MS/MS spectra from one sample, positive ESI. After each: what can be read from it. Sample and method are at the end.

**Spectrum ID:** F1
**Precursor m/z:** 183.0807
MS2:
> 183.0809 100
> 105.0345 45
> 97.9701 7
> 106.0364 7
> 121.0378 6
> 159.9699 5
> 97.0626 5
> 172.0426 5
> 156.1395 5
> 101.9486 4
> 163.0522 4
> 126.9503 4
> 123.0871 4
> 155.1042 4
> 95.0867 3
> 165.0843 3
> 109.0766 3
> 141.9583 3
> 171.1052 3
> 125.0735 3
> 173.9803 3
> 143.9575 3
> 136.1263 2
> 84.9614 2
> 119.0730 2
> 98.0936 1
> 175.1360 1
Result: [M+H]+ of C13H10O; best candidate, uncertain: Benzophenone, O=C(c1ccccc1)c1ccccc1. Class: Benzene and substituted derivatives. Confidence 0.57. It comes off at 317 s.
Candidates for C13H10O [M+H]+, with the chance of each: Benzophenone, O=C(c1ccccc1)c1ccccc1 57% | Atractylodin, CC=CC#CC#CC=Cc1ccco1 7% | not listed 36%
Peaks: 105.0345 = C7H5O+ (loss of C6H6) | 183.0809 = C13H11O+ (precursor)

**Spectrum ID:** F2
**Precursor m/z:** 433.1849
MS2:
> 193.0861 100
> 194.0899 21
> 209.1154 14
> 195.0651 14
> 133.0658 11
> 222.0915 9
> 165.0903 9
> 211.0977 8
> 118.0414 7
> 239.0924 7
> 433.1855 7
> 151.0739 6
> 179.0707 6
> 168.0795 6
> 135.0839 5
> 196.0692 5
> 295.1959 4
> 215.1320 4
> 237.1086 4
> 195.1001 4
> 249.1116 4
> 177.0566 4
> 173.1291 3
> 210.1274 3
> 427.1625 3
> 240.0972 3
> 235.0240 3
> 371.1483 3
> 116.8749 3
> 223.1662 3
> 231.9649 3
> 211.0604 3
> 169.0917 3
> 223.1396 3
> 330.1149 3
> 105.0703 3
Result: Best ion formula, uncertain: C23H29O8+. Confidence 0.58. It comes off at 317 s.
Peaks: 133.0658 = C9H9O+ | 165.0903 = C10H13O2+ | 179.0707 = C10H11O3+ | 193.0861 = C11H13O3+ | 195.0651 = C10H11O4+ | 211.0977 = C11H15O4+ | 239.0924 = C12H15O5+ | 433.1855 = C23H29O8+ (precursor)

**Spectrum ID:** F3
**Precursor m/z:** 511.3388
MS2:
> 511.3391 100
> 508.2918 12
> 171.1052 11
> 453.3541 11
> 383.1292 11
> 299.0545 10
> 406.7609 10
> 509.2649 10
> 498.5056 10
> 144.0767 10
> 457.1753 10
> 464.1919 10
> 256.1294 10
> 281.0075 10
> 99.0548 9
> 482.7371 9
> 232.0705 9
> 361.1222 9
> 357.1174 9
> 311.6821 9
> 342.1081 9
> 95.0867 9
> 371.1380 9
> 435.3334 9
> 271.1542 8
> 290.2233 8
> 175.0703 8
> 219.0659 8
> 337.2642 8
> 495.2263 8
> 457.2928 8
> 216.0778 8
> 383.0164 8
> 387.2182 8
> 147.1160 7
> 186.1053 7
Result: Best ion formula, uncertain: C30H48NaO5+. This ion alone may not settle the call. It comes off at 317 s.

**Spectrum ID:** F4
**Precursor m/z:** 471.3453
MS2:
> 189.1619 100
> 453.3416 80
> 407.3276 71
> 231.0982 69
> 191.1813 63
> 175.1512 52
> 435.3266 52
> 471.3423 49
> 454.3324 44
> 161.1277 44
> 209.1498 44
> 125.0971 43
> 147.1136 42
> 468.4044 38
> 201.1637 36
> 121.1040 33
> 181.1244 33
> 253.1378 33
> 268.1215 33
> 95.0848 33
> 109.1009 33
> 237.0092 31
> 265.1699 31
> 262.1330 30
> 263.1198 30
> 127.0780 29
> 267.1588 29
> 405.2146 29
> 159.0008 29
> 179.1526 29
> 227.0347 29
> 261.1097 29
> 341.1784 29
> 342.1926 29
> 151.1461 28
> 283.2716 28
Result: Best ion formula, uncertain: C30H47O4+. Much of the strong signal is not assigned to this ion. It comes off at 317 s.

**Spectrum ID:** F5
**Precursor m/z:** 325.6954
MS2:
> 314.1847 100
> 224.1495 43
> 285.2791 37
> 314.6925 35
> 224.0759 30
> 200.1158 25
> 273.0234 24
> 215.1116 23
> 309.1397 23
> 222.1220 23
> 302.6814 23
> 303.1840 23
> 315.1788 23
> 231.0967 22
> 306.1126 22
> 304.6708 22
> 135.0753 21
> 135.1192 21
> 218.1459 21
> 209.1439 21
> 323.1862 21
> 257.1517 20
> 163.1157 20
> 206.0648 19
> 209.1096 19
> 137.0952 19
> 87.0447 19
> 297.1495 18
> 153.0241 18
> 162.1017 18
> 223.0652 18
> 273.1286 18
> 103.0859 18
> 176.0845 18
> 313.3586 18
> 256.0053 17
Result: Low-mass fragments fit 103.0859 C4H11N2O+, 87.0447 C4H7O2+. It comes off at 318 s.

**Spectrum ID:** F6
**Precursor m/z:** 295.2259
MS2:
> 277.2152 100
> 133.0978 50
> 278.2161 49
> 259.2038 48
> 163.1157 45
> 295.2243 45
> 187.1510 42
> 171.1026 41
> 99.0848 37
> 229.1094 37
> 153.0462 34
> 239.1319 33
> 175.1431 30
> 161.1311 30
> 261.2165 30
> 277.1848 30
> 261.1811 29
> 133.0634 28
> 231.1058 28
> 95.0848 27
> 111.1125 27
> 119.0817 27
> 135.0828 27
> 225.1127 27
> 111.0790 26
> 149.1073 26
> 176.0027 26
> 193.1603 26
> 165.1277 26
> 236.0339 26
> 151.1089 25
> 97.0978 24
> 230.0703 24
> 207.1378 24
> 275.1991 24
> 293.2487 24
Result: Best ion formula, uncertain: C18H31O3+. Much of the strong signal is not assigned to this ion. It comes off at 318 s.

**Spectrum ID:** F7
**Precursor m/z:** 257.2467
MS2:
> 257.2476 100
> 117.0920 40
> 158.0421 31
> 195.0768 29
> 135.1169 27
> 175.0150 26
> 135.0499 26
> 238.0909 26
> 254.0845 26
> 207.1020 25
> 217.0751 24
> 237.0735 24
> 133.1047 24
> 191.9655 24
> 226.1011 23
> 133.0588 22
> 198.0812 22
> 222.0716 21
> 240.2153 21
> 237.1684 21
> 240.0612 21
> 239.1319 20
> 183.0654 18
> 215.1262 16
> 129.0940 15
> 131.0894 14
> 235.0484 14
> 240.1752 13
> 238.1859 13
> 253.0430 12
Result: Best ion formula, uncertain: C16H33O2+. A better scan would help confirm this. Much of the strong signal is not assigned to this ion. It comes off at 318 s.

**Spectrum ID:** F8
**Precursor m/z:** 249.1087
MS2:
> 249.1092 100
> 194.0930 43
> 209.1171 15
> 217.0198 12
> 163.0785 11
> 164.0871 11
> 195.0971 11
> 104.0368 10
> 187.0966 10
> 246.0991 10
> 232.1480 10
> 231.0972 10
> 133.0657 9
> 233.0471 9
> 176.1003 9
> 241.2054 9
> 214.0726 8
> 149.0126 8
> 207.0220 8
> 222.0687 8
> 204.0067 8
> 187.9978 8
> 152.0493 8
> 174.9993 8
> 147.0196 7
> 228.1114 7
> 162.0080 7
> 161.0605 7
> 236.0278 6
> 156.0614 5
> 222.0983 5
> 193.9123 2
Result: Best ion formula, uncertain: C12H18NaO4+. A better scan would help confirm this. It comes off at 319 s.

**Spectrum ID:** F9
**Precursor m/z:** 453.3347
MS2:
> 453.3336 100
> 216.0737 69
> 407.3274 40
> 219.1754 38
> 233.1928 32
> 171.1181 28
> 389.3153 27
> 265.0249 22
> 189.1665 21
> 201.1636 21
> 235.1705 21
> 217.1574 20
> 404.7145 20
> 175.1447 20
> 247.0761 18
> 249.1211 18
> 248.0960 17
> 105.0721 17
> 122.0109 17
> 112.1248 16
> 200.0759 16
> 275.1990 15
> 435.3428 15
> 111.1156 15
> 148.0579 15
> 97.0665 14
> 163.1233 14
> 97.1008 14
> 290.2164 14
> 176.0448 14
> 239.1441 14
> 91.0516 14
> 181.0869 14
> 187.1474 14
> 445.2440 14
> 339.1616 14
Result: Best ion formula, uncertain: C30H45O3+. A better scan would help confirm this. Much of the strong signal is not assigned to this ion. It comes off at 320 s.

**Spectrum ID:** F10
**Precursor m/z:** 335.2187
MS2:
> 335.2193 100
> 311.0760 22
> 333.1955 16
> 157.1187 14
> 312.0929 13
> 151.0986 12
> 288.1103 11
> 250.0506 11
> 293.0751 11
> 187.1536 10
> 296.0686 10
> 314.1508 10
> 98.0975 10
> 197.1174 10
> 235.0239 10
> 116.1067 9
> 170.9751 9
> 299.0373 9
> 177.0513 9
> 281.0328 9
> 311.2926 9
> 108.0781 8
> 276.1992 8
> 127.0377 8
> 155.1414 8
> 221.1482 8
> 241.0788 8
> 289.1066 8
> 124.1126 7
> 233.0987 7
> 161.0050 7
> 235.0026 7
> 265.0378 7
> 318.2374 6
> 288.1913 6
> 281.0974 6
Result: Best ion formula, uncertain: C18H32NaO4+. A better scan would help confirm this. Much of the strong signal is not assigned to this ion. It comes off at 320 s.

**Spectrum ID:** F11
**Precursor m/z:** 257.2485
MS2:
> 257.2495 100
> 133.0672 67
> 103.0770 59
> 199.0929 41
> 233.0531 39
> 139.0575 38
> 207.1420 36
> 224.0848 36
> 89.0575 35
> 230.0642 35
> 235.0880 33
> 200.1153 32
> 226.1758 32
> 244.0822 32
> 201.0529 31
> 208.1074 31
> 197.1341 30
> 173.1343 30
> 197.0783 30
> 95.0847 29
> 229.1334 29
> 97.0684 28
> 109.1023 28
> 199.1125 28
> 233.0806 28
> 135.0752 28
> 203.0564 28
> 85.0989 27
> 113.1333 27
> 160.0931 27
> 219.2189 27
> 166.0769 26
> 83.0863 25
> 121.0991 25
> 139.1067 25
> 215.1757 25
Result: Best ion formula, uncertain: C16H33O2+. A better scan would help confirm this. Much of the strong signal is not assigned to this ion. It comes off at 320 s.

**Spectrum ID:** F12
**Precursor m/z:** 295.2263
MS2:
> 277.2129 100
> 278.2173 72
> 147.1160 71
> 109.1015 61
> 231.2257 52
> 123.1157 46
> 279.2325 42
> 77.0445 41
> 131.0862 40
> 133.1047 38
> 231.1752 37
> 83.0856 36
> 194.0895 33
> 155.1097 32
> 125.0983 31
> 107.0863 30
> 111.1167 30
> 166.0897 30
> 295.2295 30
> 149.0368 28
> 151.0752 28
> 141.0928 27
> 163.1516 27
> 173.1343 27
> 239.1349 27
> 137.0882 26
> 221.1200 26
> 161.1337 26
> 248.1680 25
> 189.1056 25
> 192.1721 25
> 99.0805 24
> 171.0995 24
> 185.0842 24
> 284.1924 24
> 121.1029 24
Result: Best ion formula, uncertain: C18H31O3+. It comes off at 320 s.

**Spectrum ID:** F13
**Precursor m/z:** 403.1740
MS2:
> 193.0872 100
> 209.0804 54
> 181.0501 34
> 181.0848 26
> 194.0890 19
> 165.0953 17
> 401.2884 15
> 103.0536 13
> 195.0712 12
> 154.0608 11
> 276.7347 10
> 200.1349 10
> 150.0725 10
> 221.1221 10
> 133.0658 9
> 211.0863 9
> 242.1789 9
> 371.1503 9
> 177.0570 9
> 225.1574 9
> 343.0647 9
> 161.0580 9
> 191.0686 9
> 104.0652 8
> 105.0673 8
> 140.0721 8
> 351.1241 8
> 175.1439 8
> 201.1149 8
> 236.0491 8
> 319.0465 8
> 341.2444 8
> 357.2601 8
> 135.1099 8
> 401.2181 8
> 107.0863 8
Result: Best ion formula, uncertain: C22H27O7+. It comes off at 321 s.

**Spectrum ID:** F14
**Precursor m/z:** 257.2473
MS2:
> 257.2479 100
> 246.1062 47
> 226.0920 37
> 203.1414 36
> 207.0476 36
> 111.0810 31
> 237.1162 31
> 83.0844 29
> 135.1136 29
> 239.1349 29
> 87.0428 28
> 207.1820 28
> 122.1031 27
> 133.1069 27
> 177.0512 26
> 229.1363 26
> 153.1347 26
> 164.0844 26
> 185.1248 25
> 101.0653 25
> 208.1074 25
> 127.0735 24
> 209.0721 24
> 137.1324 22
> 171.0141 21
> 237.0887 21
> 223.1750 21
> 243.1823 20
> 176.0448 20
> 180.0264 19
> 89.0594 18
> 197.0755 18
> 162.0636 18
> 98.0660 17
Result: Best ion formula, uncertain: C16H33O2+. Much of the strong signal is not assigned to this ion. It comes off at 322 s.

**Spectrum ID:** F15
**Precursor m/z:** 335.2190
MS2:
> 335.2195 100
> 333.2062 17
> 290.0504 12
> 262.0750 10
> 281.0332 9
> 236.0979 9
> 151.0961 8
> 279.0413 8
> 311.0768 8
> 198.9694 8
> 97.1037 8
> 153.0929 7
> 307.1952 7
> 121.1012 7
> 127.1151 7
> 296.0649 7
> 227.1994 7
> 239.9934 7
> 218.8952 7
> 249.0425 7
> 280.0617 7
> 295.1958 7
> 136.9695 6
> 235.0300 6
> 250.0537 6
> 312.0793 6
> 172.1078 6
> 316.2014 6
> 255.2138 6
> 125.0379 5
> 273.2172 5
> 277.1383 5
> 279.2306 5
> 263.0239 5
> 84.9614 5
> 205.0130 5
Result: Best ion formula, uncertain: C18H32NaO4+. A better scan would help confirm this. It comes off at 323 s.

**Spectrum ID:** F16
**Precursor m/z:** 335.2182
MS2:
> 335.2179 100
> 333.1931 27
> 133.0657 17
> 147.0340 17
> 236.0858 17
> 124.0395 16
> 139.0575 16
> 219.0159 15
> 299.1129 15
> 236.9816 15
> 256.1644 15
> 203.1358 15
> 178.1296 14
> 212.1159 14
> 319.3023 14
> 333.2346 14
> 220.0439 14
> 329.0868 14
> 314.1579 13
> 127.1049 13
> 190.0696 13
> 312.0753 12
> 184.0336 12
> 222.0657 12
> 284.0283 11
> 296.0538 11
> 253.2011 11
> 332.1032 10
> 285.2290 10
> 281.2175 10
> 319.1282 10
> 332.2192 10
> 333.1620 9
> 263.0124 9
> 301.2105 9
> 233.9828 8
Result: Best ion formula, uncertain: C18H32NaO4+. A better scan would help confirm this. Much of the strong signal is not assigned to this ion. It comes off at 325 s.

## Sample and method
Source: Homo sapiens
Acquired on: maXis
Preparation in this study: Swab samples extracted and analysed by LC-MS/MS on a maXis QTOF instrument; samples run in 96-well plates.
Sample metadata: material: skin of right hand
Title: Amazon skin and environmental samples
Repository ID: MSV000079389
